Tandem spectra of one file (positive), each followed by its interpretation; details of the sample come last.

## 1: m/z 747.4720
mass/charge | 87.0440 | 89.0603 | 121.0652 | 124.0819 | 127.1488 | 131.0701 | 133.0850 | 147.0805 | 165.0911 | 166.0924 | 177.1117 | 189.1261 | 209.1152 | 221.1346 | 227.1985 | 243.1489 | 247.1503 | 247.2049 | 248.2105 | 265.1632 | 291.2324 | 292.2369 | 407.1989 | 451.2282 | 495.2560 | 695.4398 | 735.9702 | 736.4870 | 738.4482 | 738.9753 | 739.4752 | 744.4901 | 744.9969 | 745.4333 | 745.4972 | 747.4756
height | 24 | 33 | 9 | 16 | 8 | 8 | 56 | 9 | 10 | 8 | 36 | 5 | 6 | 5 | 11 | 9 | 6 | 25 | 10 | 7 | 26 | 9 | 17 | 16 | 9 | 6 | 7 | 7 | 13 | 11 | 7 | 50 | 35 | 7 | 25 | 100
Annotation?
Fragments with one fitting formula: 127.1488 C9H19+, 121.0652 C8H9O+, 89.0603 C4H9O2+, 87.0440 C4H7O2+. Commonly read as 89.0603 (polyethylene glycol unit), though other structures fit. RT 6.2 min.

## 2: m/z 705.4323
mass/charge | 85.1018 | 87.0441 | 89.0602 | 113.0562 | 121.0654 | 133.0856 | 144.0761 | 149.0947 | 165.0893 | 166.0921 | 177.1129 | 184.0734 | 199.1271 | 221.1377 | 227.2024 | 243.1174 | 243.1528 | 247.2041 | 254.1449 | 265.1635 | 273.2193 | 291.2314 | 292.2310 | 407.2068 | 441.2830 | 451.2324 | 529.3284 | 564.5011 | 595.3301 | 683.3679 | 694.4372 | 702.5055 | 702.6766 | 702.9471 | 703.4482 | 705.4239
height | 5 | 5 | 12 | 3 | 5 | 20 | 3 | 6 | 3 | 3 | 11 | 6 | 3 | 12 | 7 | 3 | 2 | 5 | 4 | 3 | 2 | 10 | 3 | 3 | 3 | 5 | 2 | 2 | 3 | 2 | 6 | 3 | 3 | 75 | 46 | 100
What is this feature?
Fragments with one fitting formula: 121.0654 C8H9O+, 89.0602 C4H9O2+, 87.0441 C4H7O2+, 85.1018 C6H13+. Commonly read as 89.0602 (polyethylene glycol unit), though other structures fit. RT 6.2 min.

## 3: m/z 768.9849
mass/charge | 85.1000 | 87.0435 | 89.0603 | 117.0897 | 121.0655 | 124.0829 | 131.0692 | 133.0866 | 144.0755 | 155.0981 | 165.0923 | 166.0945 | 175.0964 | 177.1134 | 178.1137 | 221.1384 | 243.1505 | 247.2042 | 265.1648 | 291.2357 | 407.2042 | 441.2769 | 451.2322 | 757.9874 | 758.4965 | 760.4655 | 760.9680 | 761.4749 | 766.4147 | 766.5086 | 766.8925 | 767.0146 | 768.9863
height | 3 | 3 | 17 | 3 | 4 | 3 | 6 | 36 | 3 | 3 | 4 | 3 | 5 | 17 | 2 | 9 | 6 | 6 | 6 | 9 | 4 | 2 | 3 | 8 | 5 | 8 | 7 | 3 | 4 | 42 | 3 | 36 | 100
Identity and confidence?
Fragments with one fitting formula: 133.0866 C6H13O3+, 121.0655 C8H9O+, 89.0603 C4H9O2+, 87.0435 C4H7O2+, 85.1000 C6H13+. Commonly read as 133.0866 (polyethylene glycol unit), 89.0603 (polyethylene glycol unit), though other structures fit. RT 6.2 min.

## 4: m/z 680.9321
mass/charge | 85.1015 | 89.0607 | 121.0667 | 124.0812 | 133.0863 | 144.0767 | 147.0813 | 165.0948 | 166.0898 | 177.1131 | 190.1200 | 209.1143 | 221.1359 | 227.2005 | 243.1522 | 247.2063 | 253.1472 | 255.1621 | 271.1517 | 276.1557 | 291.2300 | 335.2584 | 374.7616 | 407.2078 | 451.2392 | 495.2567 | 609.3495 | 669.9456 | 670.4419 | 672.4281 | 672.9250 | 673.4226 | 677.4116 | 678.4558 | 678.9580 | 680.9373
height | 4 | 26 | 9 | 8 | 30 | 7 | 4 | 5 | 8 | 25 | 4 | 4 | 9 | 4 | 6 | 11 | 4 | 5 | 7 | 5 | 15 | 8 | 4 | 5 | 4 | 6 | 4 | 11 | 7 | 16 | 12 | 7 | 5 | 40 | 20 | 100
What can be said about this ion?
Fragments with one fitting formula: 133.0863 C6H13O3+, 85.1015 C6H13+. Commonly read as 133.0863 (polyethylene glycol unit), though other structures fit. RT 6.2 min.

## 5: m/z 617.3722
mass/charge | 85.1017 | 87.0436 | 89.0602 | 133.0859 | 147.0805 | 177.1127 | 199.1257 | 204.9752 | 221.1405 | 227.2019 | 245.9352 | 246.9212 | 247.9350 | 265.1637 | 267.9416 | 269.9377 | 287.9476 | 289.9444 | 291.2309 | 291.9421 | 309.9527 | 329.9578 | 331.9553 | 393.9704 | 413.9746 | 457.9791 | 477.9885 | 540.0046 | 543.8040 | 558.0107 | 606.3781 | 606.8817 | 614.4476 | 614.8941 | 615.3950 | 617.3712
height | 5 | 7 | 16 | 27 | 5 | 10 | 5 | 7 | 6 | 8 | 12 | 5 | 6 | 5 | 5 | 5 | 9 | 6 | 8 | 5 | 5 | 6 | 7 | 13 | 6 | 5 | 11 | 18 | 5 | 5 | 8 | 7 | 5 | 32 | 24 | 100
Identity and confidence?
Fragments with one fitting formula: 133.0859 C6H13O3+, 89.0602 C4H9O2+, 87.0436 C4H7O2+, 85.1017 C6H13+. Commonly read as 133.0859 (polyethylene glycol unit), 89.0602 (polyethylene glycol unit), though other structures fit. RT 6.2 min.

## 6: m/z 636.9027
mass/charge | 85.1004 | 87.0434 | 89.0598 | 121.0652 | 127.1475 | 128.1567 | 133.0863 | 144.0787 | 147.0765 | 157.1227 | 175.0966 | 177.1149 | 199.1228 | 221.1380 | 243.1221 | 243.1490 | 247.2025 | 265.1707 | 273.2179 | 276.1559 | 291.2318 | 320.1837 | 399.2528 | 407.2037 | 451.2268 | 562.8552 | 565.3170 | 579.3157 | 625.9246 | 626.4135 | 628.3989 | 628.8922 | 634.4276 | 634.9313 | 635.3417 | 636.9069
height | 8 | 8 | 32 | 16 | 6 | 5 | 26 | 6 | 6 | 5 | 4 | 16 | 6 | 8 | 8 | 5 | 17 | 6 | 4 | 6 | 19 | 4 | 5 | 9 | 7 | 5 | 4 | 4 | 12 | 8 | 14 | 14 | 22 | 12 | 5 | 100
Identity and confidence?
Fragments with one fitting formula: 157.1227 C9H17O2+, 133.0863 C6H13O3+, 127.1475 C9H19+, 121.0652 C8H9O+, 89.0598 C4H9O2+, 87.0434 C4H7O2+, 85.1004 C6H13+. Commonly read as 133.0863 (polyethylene glycol unit), 89.0598 (polyethylene glycol unit), though other structures fit. RT 6.2 min.

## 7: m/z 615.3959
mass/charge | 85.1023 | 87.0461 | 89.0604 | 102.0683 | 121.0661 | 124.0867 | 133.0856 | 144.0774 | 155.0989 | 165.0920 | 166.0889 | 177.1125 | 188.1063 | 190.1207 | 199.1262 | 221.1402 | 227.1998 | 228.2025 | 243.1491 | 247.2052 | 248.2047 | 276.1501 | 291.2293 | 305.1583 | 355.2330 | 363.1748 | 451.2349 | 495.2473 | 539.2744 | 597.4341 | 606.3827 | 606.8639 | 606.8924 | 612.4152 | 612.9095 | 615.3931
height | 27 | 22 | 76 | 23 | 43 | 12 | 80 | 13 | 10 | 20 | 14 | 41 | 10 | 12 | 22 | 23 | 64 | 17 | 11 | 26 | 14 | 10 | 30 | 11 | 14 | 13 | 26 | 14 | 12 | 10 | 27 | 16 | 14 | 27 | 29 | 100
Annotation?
Tentative composition C29H59O13+. RT 6.2 min.

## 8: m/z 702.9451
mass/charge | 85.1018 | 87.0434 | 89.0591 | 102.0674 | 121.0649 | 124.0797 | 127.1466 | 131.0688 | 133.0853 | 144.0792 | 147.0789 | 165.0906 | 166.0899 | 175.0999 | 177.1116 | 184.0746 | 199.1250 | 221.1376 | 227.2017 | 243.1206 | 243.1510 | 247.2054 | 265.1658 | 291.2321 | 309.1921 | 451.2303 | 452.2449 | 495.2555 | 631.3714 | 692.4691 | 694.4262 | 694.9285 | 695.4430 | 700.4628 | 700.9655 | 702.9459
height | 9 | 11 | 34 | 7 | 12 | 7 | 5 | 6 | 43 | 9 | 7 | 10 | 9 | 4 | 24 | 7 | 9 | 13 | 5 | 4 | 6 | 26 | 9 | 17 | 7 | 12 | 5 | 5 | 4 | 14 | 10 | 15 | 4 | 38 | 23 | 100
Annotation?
Fragments with one fitting formula: 121.0649 C8H9O+, 89.0591 C4H9O2+, 87.0434 C4H7O2+, 85.1018 C6H13+. Commonly read as 89.0591 (polyethylene glycol unit), though other structures fit. RT 6.2 min.

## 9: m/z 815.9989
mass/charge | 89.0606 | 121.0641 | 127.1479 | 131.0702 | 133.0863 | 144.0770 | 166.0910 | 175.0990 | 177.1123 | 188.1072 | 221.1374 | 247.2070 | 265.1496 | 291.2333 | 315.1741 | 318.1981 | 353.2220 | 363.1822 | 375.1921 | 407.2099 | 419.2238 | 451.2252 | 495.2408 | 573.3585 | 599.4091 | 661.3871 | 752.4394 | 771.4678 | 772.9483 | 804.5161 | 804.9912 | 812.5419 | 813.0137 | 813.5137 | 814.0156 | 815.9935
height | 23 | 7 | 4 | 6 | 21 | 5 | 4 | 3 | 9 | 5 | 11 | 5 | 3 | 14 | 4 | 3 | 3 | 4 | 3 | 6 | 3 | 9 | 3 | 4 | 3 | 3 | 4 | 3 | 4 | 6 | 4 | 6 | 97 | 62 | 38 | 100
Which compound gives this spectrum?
Fragments with one fitting formula: 133.0863 C6H13O3+, 131.0702 C6H11O3+. Commonly read as 133.0863 (polyethylene glycol unit), though other structures fit. RT 6.2 min.

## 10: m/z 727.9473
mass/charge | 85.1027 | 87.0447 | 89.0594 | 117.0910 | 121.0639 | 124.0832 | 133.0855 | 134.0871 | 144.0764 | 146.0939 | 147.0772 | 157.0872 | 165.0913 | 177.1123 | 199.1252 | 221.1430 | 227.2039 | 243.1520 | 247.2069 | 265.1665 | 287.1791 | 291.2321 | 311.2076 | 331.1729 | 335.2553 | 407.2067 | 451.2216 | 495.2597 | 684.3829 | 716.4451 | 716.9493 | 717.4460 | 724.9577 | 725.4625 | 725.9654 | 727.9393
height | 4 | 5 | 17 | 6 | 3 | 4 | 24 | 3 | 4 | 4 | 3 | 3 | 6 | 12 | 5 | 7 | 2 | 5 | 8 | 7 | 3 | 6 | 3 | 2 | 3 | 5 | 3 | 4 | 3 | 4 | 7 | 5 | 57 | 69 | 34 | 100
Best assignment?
Fragments with one fitting formula: 117.0910 C6H13O2+, 89.0594 C4H9O2+, 87.0447 C4H7O2+. Commonly read as 89.0594 (polyethylene glycol unit), though other structures fit. RT 6.2 min.

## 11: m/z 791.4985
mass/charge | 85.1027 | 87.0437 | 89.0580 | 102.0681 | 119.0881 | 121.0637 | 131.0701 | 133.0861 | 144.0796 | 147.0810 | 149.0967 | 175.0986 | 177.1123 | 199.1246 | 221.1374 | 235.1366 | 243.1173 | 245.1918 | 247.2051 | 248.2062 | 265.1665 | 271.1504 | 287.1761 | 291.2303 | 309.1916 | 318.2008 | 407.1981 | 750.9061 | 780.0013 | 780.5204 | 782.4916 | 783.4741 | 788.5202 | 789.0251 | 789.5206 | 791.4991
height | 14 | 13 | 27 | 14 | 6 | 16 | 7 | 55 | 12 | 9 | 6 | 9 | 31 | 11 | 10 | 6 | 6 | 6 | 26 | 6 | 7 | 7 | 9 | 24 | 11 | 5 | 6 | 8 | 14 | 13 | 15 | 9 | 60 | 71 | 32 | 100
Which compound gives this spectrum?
Fragments with one fitting formula: 149.0967 C10H13O+, 133.0861 C6H13O3+, 87.0437 C4H7O2+. Commonly read as 133.0861 (polyethylene glycol unit), though other structures fit. RT 6.2 min.

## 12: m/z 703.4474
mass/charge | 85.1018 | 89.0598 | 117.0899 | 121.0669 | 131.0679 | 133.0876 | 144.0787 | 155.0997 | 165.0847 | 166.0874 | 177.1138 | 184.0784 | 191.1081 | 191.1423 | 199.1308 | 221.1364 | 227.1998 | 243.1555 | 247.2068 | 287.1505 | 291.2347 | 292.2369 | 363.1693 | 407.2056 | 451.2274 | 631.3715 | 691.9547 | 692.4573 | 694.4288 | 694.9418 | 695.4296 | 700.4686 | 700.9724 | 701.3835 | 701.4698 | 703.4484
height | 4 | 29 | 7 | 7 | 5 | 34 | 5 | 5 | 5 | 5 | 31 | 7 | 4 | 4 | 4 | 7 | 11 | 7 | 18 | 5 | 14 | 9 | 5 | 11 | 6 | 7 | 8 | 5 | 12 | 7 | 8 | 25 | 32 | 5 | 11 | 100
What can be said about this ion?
Fragments with one fitting formula: 89.0598 C4H9O2+, 85.1018 C6H13+. Commonly read as 89.0598 (polyethylene glycol unit), though other structures fit. RT 6.2 min.

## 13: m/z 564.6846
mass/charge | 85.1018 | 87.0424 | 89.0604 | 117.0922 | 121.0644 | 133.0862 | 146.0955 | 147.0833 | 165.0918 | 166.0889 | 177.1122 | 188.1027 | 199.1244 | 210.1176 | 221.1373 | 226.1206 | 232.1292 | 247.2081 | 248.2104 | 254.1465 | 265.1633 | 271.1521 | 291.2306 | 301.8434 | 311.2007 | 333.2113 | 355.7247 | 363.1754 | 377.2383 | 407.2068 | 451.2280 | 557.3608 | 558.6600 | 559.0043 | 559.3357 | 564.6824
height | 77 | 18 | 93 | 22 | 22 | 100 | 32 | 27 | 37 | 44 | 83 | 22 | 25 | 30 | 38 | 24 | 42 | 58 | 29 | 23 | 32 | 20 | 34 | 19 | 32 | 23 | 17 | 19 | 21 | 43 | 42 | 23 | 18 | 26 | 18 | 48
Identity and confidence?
Fragments with one fitting formula: 146.0955 C10H12N+, 133.0862 C6H13O3+, 89.0604 C4H9O2+, 85.1018 C6H13+. Commonly read as 133.0862 (polyethylene glycol unit), 89.0604 (polyethylene glycol unit), though other structures fit. RT 6.2 min.

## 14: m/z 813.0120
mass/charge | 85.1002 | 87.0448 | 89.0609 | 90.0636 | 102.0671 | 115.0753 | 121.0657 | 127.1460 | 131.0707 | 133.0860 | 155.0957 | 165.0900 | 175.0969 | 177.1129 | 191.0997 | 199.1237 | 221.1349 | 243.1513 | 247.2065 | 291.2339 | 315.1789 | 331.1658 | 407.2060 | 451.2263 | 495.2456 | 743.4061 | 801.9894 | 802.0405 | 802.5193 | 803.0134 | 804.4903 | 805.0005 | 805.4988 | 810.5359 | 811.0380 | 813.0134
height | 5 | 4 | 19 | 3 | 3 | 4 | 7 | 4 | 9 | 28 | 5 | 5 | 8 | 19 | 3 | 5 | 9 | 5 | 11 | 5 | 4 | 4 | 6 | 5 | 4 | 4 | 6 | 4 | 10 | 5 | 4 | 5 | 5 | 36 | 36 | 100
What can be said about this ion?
Fragments with one fitting formula: 133.0860 C6H13O3+, 131.0707 C6H11O3+, 115.0753 C6H11O2+, 87.0448 C4H7O2+, 85.1002 C6H13+. Commonly read as 133.0860 (polyethylene glycol unit), though other structures fit. RT 6.2 min.

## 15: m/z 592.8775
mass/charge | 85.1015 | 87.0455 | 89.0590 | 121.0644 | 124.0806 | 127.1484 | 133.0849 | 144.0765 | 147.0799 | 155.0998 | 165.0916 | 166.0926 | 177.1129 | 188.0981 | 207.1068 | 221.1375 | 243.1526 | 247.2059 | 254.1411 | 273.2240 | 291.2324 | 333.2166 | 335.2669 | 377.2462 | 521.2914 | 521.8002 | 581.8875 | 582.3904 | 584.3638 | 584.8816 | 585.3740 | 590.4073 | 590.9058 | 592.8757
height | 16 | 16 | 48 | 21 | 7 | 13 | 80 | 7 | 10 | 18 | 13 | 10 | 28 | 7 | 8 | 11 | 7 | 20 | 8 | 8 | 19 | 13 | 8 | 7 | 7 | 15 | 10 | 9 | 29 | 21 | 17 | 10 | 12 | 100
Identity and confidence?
Fragments with one fitting formula: 165.0916 C10H13O2+, 127.1484 C9H19+, 89.0590 C4H9O2+, 85.1015 C6H13+. Commonly read as 89.0590 (polyethylene glycol unit), though other structures fit. RT 6.2 min.

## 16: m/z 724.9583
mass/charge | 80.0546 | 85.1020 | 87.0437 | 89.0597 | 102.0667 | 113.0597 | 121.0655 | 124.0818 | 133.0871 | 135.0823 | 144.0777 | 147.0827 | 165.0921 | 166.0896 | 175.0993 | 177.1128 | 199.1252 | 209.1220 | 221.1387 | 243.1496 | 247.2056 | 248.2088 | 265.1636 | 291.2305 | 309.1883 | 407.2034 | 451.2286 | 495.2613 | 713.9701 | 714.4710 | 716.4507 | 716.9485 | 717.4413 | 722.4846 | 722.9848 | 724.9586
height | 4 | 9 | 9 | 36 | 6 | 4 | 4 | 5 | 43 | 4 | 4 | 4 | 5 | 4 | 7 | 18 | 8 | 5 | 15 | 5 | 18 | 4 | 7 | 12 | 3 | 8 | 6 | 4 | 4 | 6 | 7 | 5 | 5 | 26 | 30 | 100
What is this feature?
Fragments with one fitting formula: 121.0655 C8H9O+, 113.0597 C6H9O2+, 89.0597 C4H9O2+, 87.0437 C4H7O2+, 85.1020 C6H13+. Commonly read as 89.0597 (polyethylene glycol unit), though other structures fit. RT 6.2 min.

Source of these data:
Species: Homo sapiens
MS platform: maXis impact HD
Preparation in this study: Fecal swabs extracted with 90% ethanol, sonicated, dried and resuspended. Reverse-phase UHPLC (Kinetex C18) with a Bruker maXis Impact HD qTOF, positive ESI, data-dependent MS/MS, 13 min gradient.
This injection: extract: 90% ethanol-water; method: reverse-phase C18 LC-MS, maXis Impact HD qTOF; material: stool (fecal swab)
Dataset: American Gut Phase 1 - Metabolomics
